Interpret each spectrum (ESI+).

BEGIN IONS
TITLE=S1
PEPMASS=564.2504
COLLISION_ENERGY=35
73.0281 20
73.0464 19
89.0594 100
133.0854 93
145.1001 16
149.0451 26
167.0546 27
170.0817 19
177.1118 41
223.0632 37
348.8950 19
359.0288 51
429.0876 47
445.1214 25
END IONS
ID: Small ions: 149.0451 C6H5N4O+, 89.0594 C4H9O2+, 73.0281 C3H5O2+. Commonly read as 89.0594 (polyethylene glycol unit), though other structures fit. The spectrum may be mixed. Retention 876 s.

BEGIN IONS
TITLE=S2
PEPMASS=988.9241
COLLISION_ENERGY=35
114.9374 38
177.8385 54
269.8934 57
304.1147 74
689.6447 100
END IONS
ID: Composition C63H122NO6+; not identified further. Retention 876 s.

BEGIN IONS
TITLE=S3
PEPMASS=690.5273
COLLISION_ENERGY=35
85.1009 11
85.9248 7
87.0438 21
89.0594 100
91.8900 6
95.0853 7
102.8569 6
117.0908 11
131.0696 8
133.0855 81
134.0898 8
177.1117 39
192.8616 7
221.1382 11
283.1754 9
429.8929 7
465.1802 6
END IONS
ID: Small ions: 131.0696 C6H11O3+, 117.0908 C6H13O2+, 95.0853 C7H11+, 89.0594 C4H9O2+, 87.0438 C4H7O2+, 85.1009 C6H13+. Commonly read as 89.0594 (polyethylene glycol unit), though other structures fit. The spectrum may be mixed. Retention 876 s.

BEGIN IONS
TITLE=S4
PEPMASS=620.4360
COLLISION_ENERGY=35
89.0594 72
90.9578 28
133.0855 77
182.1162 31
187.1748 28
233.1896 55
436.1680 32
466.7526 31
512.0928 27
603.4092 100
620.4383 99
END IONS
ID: Tentative composition C32H62NO10+. Retention 877 s.
Assigned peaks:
  89.0594 C4H9O2+
  182.1162 C10H16NO2+
  233.1896 C16H25O+
  603.4092 C32H59O10+
  620.4383 C32H62NO10+ precursor

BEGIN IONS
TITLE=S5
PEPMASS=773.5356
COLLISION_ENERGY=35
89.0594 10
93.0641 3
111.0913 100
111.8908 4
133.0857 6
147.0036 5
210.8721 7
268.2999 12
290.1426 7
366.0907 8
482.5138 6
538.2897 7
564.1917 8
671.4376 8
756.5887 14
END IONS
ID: Small ions: 111.0913 C6H11N2+, 89.0594 C4H9O2+. Retention 877 s.

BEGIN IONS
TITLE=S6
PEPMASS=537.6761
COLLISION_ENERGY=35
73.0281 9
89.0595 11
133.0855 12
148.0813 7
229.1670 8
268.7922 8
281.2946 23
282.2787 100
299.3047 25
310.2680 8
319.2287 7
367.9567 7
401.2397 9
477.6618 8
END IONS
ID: Small ions: 89.0595 C4H9O2+, 73.0281 C3H5O2+. The spectrum may be mixed. Retention 877 s.

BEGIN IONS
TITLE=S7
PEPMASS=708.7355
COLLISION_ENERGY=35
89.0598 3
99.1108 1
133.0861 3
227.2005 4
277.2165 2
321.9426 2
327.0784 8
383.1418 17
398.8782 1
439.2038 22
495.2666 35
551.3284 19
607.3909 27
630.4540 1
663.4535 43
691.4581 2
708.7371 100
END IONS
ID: Small ions: 89.0598 C4H9O2+. The spectrum may be mixed. Retention 877 s.

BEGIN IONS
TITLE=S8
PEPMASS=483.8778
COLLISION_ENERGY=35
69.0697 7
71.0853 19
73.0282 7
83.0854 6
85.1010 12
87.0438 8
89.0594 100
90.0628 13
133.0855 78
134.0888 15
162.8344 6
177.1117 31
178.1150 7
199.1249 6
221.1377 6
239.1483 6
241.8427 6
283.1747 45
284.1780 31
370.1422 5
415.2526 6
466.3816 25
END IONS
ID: Small ions: 89.0594 C4H9O2+, 87.0438 C4H7O2+, 85.1010 C6H13+, 83.0854 C6H11+, 73.0282 C3H5O2+, 71.0853 C5H11+, 69.0697 C5H9+. Commonly read as 89.0594 (polyethylene glycol unit), though other structures fit. The spectrum may be mixed. Retention 878 s.

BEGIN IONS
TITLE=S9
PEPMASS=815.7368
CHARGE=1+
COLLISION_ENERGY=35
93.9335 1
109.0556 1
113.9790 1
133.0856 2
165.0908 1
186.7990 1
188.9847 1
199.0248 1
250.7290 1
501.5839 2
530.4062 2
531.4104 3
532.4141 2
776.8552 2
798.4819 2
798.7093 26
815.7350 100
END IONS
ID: Mass differences fit NH3 to 798.7093. Small ions: 165.0908 C10H13O2+. Retention 878 s.

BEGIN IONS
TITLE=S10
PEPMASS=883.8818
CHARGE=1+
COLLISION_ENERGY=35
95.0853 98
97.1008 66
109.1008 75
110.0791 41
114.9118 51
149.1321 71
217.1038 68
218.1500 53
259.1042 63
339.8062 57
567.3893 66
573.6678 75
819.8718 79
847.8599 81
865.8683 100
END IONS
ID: Tentative composition C60H115O3+. This scan alone may not settle the call. Retention 878 s.

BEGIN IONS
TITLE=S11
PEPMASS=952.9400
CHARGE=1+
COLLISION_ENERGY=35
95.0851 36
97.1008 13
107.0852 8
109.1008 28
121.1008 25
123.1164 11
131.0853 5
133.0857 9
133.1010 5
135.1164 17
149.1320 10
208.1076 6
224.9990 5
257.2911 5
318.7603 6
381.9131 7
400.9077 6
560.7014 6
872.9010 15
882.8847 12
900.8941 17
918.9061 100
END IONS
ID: Small ions: 149.1320 C11H17+, 135.1164 C10H15+, 123.1164 C9H15+, 121.1008 C9H13+, 109.1008 C8H13+, 107.0852 C8H11+, 97.1008 C7H13+, 95.0851 C7H11+. Retention 879 s.

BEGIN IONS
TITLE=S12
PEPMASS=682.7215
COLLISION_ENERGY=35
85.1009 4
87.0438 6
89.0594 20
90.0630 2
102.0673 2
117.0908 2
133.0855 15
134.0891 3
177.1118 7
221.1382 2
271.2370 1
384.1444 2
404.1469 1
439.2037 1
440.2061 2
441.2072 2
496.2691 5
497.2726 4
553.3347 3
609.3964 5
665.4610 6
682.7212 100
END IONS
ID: Small ions: 117.0908 C6H13O2+, 89.0594 C4H9O2+, 87.0438 C4H7O2+, 85.1009 C6H13+. Commonly read as 89.0594 (polyethylene glycol unit), though other structures fit. The spectrum may be mixed. Retention 879 s.

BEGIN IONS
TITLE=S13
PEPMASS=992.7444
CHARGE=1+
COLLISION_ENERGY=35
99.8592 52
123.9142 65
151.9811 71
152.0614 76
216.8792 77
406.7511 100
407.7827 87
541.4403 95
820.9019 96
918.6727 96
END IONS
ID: Composition C50H106NO17+; not identified further. This scan alone may not settle the call. Much of the strong signal is not assigned to this ion. Retention 880 s.

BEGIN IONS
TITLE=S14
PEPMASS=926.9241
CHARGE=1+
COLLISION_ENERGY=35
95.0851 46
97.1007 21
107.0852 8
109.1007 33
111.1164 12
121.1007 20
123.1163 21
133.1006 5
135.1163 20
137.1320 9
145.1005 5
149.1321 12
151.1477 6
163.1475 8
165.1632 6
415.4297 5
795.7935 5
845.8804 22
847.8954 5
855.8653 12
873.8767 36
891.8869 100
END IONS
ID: Tentative composition C62H120NO3+. Retention 880 s.
Assigned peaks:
  95.0851 C7H11+
  97.1007 C7H13+
  107.0852 C8H11+
  109.1007 C8H13+
  111.1164 C8H15+
  121.1007 C9H13+
  123.1163 C9H15+
  135.1163 C10H15+
  137.1320 C10H17+
  145.1005 C11H13+
  149.1321 C11H17+
  151.1477 C11H19+
  163.1475 C12H19+
  165.1632 C12H21+
  415.4297 C30H55+
  795.7935 C55H103O2+
  845.8804 C61H113+
  847.8954 C61H115+
  855.8653 C62H111+
  873.8767 C62H113O+
  891.8869 C62H115O2+

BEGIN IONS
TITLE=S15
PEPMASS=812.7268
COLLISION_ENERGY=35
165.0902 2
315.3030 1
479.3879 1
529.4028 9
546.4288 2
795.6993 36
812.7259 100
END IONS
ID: Tentative composition C56H94NO2+. Retention 881 s.
Assigned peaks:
  165.0902 C10H13O2+
  529.4028 C37H53O2+
  546.4288 C37H56NO2+
  795.6993 C56H91O2+
  812.7259 C56H94NO2+ precursor

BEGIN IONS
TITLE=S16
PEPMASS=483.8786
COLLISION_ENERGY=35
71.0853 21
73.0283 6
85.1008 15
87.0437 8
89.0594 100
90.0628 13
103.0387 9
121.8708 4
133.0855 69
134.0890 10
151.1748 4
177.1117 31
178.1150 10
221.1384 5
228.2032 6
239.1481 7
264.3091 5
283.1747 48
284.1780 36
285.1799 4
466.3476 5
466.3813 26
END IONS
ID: Small ions: 103.0387 C4H7O3+, 89.0594 C4H9O2+, 87.0437 C4H7O2+, 85.1008 C6H13+, 73.0283 C3H5O2+, 71.0853 C5H11+. Commonly read as 89.0594 (polyethylene glycol unit), though other structures fit. The spectrum may be mixed. Retention 881 s.

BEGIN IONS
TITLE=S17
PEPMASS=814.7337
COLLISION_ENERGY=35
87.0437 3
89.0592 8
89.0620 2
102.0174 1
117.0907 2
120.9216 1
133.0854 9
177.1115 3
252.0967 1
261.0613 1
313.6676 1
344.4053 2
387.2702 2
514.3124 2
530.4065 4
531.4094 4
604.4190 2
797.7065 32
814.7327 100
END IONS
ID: Mass differences fit NH3 to 797.7065. Small ions: 117.0907 C6H13O2+, 89.0592 C4H9O2+, 87.0437 C4H7O2+. Commonly read as 89.0592 (polyethylene glycol unit), though other structures fit. The spectrum may be mixed. Retention 881 s.

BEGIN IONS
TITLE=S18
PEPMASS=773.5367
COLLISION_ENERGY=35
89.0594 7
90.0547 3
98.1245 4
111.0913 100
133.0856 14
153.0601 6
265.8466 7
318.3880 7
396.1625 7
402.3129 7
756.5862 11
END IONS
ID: Small ions: 111.0913 C6H11N2+, 89.0594 C4H9O2+. The spectrum may be mixed. Retention 881 s.

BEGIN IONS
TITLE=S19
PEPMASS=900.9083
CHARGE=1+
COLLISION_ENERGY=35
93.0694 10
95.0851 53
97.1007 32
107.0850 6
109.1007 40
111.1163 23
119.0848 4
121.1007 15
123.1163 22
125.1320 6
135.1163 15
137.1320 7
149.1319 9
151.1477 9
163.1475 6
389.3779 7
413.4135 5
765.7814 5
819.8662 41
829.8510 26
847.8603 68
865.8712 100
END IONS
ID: Tentative composition C60H118NO3+. Retention 882 s.
Assigned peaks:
  93.0694 C7H9+
  95.0851 C7H11+
  97.1007 C7H13+
  107.0850 C8H11+
  109.1007 C8H13+
  111.1163 C8H15+
  119.0848 C9H11+
  121.1007 C9H13+
  123.1163 C9H15+
  125.1320 C9H17+
  135.1163 C10H15+
  137.1320 C10H17+
  149.1319 C11H17+
  151.1477 C11H19+
  163.1475 C12H19+
  389.3779 C27H49O+
  413.4135 C30H53+
  819.8662 C59H111+
  829.8510 C60H109+
  847.8603 C60H111O+
  865.8712 C60H113O2+

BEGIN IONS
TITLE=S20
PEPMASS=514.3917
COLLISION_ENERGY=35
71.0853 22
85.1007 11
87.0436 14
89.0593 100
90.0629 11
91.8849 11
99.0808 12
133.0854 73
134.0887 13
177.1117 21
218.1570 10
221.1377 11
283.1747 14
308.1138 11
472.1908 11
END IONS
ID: Ion C25H56NO9+, likely [M+NH4]+ of C25H52O9; structure open. This scan alone may not settle the call. The spectrum may be mixed. Retention 882 s.
Chance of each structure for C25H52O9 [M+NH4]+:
  CCCCCCCCCOCCOCCOCCOCCOCCOCCOCCOCCO: 45%
  other: 55%
Assigned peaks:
  71.0853 C5H11+
  85.1007 C6H13+
  87.0436 C4H7O2+
  89.0593 C4H9O2+
  99.0808 C6H11O+
  177.1117 C8H17O4+
  221.1377 C10H21O5+
  283.1747 C12H27O7+

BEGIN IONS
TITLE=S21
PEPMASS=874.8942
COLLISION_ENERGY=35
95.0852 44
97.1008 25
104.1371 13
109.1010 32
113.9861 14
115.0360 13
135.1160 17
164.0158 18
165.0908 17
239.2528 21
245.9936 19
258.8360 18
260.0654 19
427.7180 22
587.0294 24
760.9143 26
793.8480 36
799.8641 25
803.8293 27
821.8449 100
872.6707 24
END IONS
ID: Small ions: 165.0908 C10H13O2+, 135.1160 C10H15+, 109.1010 C8H13+, 97.1008 C7H13+, 95.0852 C7H11+. Retention 882 s.

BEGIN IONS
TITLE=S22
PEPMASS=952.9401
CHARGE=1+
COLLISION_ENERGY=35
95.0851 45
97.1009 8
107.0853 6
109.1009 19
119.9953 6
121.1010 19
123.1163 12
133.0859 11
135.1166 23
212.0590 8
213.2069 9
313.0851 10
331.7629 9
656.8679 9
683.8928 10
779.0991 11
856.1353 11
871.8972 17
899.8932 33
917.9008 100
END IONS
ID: Mass differences fit H2O + NH3 to 917.9008. Small ions: 135.1166 C10H15+, 123.1163 C9H15+, 121.1010 C9H13+, 109.1009 C8H13+, 107.0853 C8H11+, 97.1009 C7H13+, 95.0851 C7H11+. Retention 882 s.

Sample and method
Source: Homo sapiens
MS platform: Obitrap ID-X Tribrid
Study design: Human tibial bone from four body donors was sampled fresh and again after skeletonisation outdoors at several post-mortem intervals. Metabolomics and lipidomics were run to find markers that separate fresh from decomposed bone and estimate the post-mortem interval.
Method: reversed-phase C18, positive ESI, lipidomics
Material: tibial bone
Decomposition stage: Skeletonised
Clinical group: deceased body donor
Time: 219 days post-mortem
Dataset: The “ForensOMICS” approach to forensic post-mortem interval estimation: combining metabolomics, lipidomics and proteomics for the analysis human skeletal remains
